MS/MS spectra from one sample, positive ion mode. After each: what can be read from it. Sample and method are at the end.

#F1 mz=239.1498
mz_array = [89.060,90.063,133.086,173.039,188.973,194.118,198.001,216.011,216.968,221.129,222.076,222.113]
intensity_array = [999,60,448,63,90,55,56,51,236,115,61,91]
ann = ["C4H9O2+ (loss of C6H14O4)","","C6H13O3+ (loss of C4H10O3)","","","","","","","","",""]
Identity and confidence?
Tentative composition C10H23O6+. Elutes at 2.2 min.
Candidates for C10H22O6 [M+H]+, with the chance of each: pentaethylene glycol, OCCOCCOCCOCCOCCO: 0.15 | not listed: 0.85

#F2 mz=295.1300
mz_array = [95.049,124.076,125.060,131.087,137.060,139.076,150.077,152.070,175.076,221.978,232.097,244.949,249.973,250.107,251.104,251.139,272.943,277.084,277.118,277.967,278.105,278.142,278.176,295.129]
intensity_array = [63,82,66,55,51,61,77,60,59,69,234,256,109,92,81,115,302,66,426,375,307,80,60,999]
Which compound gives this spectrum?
Tentative composition C14H19N2O5+. A better scan would help confirm this. Elutes at 2.1 min.

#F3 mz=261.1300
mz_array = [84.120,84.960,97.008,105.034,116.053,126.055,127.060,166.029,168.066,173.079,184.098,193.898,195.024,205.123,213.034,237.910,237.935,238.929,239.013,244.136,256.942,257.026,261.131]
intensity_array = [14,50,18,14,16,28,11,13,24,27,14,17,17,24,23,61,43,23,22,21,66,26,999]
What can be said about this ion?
Ion formula C10H22NaO6+; adduct and structure open. Another ion of the same compound would help confirm this. Elutes at 2.2 min.

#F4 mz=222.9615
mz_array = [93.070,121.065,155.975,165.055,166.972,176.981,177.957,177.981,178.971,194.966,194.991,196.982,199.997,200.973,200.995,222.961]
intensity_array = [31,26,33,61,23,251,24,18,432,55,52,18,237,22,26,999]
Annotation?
Likely inorganic or metal-containing ion. Elutes at 2.1 min.

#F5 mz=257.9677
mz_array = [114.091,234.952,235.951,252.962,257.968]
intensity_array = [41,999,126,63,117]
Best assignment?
Likely inorganic or metal-containing ion. A better scan would help confirm this. Elutes at 2.2 min.

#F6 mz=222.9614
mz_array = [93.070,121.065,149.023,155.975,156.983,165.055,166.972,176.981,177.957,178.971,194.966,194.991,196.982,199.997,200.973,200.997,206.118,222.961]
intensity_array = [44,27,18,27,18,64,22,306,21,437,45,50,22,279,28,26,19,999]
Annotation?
Likely inorganic or metal-containing ion. Elutes at 2.2 min.

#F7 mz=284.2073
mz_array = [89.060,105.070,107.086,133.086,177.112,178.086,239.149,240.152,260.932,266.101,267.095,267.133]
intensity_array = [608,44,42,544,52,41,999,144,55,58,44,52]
ann = ["C4H9O2+ (loss of C8H21NO4)","C8H9+ (loss of C4H21NO6)","C8H11+ (loss of C4H19NO6)","C6H13O3+ (loss of C6H17NO3)","","","C10H23O6+ (loss of C2H7N)","","","","",""]
Annotation?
C12H30NO6+; most likely C12H26O6 as [M+NH4]+. No structure assigned. Elutes at 2.2 min.

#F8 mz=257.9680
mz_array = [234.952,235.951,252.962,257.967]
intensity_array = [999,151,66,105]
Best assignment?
Likely inorganic or metal-containing ion. A better scan would help confirm this. Elutes at 2.3 min.

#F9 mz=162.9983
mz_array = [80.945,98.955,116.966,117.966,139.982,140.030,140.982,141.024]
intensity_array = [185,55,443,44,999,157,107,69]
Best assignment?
Likely inorganic or metal-containing ion. Elutes at 2.1 min.

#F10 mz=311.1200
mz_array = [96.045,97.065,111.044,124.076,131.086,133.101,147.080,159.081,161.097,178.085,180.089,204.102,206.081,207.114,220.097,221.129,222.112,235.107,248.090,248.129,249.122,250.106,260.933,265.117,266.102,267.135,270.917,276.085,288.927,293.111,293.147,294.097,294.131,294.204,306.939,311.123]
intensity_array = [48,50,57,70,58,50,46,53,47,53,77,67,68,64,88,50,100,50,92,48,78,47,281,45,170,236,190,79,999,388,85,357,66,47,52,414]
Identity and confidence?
Small ions: 133.101 C10H13+, 131.086 C10H11+, 124.076 C7H10NO+. Formula: undetermined. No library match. Elutes at 2.1 min.

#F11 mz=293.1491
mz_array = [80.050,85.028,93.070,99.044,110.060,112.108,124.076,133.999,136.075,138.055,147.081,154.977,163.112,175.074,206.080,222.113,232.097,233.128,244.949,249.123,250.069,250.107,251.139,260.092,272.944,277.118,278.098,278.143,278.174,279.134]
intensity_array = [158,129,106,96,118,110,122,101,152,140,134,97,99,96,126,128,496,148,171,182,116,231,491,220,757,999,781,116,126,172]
ann = ["C5H6N+","C4H5O2+","C7H9+","C5H7O2+ (loss of C10H14N2O2)","C6H8NO+ (loss of C9H13NO3)","","C7H10NO+ (loss of C8H11NO3)","","C8H10NO+ (loss of C7H11NO3)","C7H8NO2+ (loss of C8H13NO2)","C10H11O+ (loss of C5H10N2O3)","","C11H15O+ (loss of C4H6N2O3)","","C11H12NO3+ (loss of C4H9NO)","C12H16NO3+ (loss of C3H5NO)","C13H14NO3+ (loss of C2H7NO)","C13H17N2O2+ (loss of C2H4O2)","","C13H17N2O3+ (loss of C2H4O)","","C13H16NO4+ (loss of C2H5N)","C13H19N2O3+ (loss of C2H2O)","","","C14H17N2O4+ (loss of CH4)","","","","C14H19N2O4+ (loss of CH2)"]
Identity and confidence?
C15H21N2O4+; most likely C15H20N2O4 as [M+H]+. No structure assigned. A better scan would help confirm this. Elutes at 2.2 min.

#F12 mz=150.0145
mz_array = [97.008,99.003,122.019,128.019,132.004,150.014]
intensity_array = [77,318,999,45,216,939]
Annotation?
Mass differences fit H2O to 132.004, CO to 122.019. Formula: undetermined. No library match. Elutes at 2.2 min.

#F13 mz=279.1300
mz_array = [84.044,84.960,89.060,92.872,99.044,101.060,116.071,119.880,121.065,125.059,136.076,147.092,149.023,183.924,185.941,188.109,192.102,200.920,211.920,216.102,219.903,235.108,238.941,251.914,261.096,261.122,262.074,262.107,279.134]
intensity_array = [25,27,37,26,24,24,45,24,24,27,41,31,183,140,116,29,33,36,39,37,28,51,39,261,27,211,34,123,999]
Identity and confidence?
Small ions: 136.076 C8H10NO+, 116.071 C5H10NO2+, 101.060 C5H9O2+, 99.044 C5H7O2+, 89.060 C4H9O2+, 84.044 C4H6NO+. Formula: undetermined. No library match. Elutes at 2.1 min.

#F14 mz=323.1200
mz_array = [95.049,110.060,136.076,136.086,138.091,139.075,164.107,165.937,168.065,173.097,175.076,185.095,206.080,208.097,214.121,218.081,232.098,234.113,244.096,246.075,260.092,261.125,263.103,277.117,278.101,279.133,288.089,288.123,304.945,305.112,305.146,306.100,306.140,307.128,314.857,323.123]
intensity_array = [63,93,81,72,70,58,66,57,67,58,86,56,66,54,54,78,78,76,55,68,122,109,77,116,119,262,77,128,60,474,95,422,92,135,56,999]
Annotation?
Small ions: 164.107 C10H14NO+, 138.091 C8H12NO+, 136.076 C8H10NO+. Formula: undetermined. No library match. Elutes at 2.2 min.

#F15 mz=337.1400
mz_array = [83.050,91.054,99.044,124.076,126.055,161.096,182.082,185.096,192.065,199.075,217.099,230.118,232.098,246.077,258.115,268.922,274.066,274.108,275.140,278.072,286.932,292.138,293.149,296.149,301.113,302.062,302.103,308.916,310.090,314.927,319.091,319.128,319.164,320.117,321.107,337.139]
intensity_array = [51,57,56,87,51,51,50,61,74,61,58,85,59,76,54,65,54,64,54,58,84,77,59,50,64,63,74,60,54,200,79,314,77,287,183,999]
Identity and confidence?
Tentative composition C16H21N2O6+. A better scan would help confirm this. Elutes at 2.2 min.

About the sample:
Source given for the study: environmental samples
Instrument: Q Exactive
Preparation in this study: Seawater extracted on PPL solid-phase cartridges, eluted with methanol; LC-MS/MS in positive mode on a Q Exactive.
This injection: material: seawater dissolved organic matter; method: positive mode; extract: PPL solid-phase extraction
Study: Marine DOM Hawaii K-Bay Survey
Tags: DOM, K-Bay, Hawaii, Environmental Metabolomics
